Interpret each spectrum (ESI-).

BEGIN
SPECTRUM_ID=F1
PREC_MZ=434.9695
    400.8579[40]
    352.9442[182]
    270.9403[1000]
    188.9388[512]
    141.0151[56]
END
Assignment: Likely inorganic or metal-containing ion. tR 334 s.

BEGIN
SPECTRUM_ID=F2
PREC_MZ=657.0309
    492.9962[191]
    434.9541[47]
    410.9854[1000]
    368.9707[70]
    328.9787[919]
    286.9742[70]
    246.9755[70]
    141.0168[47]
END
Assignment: Likely inorganic or metal-containing ion. tR 334 s.

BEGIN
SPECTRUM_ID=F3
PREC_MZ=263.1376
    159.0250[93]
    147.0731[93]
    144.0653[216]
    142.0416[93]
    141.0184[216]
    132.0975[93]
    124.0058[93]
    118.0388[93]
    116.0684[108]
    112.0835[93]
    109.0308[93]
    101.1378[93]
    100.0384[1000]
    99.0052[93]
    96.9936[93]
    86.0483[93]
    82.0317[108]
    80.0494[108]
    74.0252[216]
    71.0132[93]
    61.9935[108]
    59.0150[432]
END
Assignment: Fragments with one fitting formula: 82.0317 C4H4NO-, 74.0252 C2H4NO2-, 71.0132 C3H3O2-, 59.0150 C2H3O2-. Commonly read as 74.0252 (glycinate), though other structures fit. tR 340 s.

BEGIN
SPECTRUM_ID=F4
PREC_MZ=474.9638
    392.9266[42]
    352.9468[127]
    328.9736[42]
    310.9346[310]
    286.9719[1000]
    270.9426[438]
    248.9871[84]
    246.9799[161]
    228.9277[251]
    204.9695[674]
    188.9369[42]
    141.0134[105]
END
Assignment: Likely inorganic or metal-containing ion. tR 332 s.

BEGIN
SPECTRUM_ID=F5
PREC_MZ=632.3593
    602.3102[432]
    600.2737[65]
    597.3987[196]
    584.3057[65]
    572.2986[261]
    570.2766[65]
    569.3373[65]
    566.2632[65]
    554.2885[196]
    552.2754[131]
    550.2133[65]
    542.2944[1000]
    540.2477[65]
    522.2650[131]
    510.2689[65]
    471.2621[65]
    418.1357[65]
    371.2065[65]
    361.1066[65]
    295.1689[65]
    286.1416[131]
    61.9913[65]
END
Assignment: Tentative formulas, best first: C31H55NO10P- 0.21. tR 340 s.

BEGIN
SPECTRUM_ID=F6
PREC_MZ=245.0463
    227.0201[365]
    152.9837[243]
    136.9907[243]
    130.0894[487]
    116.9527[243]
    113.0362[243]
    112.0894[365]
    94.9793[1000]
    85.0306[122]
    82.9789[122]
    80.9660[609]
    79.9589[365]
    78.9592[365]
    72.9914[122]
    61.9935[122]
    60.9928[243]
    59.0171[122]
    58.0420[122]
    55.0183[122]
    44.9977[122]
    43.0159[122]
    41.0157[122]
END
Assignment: Fragments with one fitting formula: 85.0306 C4H5O2-, 55.0183 C3H3O-. tR 337 s.

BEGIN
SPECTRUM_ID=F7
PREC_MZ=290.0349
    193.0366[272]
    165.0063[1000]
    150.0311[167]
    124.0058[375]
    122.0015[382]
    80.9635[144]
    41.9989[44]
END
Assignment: Unknown. tR 342 s.

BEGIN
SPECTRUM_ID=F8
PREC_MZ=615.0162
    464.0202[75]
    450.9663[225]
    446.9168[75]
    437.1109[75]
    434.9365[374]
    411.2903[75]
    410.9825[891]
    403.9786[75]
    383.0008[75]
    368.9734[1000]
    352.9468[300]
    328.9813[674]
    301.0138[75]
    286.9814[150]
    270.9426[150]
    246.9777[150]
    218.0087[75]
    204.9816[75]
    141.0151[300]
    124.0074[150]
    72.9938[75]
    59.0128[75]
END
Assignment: Likely inorganic or metal-containing ion. This scan alone may not settle the call. tR 334 s.

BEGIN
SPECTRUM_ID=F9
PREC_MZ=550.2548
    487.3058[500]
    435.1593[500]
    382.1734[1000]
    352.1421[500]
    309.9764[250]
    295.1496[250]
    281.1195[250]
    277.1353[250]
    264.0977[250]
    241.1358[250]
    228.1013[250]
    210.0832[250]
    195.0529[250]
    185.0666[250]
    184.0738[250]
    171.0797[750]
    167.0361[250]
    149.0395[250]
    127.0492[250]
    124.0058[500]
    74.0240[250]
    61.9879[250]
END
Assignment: Fragments with one fitting formula: 74.0240 C2H4NO2-. Commonly read as 74.0240 (glycinate), though other structures fit. tR 340 s.

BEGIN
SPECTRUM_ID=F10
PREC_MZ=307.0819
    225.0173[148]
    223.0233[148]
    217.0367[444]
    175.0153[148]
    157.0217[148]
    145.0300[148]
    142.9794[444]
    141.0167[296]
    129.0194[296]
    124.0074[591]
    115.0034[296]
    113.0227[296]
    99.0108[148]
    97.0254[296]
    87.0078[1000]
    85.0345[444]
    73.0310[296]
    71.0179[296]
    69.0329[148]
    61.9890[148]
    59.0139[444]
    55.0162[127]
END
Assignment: Tentative composition C15H15O7-. Much of the strong signal is not assigned to this ion. tR 341 s.

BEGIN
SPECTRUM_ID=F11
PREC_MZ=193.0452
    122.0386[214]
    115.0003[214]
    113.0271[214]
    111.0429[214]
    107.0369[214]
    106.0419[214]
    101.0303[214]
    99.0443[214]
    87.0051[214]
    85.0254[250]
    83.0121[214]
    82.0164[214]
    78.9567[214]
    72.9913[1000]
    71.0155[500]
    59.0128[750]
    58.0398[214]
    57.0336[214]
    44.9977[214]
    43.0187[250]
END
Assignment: Precursor loses C6H6 to 115.0003. Fragments with one fitting formula: 59.0128 C2H3O2-. tR 336 s.

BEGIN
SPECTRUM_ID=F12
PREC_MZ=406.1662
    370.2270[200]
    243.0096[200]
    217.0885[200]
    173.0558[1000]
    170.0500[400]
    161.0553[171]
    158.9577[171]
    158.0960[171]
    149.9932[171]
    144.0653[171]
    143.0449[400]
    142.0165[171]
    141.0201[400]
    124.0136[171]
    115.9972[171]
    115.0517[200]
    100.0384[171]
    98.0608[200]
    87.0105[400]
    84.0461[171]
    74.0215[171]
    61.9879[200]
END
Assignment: Fragments with one fitting formula: 87.0105 C3H3O3-. tR 340 s.

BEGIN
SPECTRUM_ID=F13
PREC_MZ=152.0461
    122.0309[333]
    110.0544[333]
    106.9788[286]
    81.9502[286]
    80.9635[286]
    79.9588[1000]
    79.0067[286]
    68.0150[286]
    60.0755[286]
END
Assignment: Tentative composition C6H6N3O2-. Much of the strong signal is not assigned to this ion. tR 336 s.

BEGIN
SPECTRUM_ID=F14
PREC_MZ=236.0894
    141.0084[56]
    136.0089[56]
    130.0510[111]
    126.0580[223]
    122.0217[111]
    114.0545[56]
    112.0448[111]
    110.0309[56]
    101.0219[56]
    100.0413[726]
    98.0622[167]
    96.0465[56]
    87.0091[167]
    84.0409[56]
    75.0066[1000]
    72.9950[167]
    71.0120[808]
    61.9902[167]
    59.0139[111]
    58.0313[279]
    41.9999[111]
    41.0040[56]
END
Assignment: Tentative formulas, best first: C10H13F3NO2- 0.89; C7H14N3O6- 0.08. If C10H13F3NO2-: assigned ions: 130.0510 C3H7F3NO-, 126.0580 C6H8NO2-, 122.0217 C4H3F3N-, 114.0545 C3H7F3N-, 100.0413 C4H6NO2-, 98.0622 C5H8NO-, 75.0066 C3HF2-, 71.0120 CH2F3-, 59.0139 C2H3O2-, 58.0313 C2H4NO-, 41.9999 CNO-, 41.0040 C2HO-. tR 339 s.

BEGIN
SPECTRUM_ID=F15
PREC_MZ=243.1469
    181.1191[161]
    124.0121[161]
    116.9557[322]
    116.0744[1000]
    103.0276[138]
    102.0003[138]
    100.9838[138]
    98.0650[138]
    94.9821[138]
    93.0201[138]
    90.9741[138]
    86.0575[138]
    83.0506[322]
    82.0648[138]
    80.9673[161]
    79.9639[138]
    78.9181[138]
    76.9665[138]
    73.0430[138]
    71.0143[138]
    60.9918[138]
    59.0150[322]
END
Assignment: Unknown. tR 340 s.

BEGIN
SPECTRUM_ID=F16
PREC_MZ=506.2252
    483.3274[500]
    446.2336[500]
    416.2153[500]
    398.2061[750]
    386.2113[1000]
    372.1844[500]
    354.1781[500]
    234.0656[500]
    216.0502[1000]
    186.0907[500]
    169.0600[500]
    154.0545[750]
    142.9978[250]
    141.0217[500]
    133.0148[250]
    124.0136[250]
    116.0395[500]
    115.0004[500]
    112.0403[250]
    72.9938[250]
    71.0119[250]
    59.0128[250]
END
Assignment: Fragments with one fitting formula: 72.9938 C2HO3-, 59.0128 C2H3O2-. tR 338 s.

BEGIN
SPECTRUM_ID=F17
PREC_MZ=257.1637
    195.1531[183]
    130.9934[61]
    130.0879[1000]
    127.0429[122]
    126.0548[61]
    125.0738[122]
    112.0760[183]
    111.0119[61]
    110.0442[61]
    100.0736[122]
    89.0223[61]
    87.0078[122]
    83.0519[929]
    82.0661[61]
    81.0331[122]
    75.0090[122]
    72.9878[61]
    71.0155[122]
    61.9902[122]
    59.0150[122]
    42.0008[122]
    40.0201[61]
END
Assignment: Fragments with one fitting formula: 40.0201 C2H2N-. tR 339 s.

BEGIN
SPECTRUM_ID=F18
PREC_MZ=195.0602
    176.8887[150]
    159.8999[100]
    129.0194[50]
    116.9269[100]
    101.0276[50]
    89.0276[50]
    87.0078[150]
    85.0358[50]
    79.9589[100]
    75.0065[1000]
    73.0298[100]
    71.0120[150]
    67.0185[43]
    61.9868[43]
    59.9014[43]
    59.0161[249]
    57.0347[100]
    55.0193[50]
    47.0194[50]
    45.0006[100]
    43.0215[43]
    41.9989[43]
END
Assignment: Fragments with one fitting formula: 87.0078 C3H3O3-, 57.0347 C3H5O-. tR 334 s.

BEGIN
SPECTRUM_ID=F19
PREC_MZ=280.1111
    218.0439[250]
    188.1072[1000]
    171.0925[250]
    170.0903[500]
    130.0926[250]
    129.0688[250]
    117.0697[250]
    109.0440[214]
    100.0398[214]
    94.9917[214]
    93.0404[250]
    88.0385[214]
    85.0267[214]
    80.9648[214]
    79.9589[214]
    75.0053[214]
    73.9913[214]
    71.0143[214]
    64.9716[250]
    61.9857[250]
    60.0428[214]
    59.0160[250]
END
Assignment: Fragments with one fitting formula: 71.0143 C3H3O2-. tR 336 s.

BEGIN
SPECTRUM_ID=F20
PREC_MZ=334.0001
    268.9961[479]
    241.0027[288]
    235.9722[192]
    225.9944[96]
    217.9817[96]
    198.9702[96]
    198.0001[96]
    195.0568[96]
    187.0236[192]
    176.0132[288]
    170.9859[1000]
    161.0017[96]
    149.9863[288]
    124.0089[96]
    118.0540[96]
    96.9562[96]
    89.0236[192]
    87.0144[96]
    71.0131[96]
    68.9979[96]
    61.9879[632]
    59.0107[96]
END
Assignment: Fragments with one fitting formula: 89.0236 C3H5O3-, 71.0131 C3H3O2-. Commonly read as 89.0236 (lactate), though other structures fit. tR 342 s.

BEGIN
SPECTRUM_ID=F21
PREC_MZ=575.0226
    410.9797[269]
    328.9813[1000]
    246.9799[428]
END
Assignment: Likely inorganic or metal-containing ion. tR 334 s.

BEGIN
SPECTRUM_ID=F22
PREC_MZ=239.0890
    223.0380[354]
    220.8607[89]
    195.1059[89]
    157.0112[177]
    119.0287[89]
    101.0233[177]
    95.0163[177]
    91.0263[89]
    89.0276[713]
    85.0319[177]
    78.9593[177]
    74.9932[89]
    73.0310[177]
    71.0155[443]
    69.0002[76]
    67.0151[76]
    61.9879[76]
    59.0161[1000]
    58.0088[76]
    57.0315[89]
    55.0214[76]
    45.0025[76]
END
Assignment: Fragments with one fitting formula: 73.0310 C3H5O2-, 71.0155 C3H3O2-. tR 341 s.

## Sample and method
Source: Haliotis discus hannai
Instrument: ABI Sciex 5600 TripleTOF
Material: hepatopancreas
Treatment: 31 °C acute heat for 3 hours
Acclimation: 30 °C for 62 days
Method: negative ion mode, HILIC
Sample: chromatography: HILIC; Acquity UPLC BEH Amide (100 x 2.1mm, 1.7µm); heat exposure: group H exposure to 31°C for 3hours
Project: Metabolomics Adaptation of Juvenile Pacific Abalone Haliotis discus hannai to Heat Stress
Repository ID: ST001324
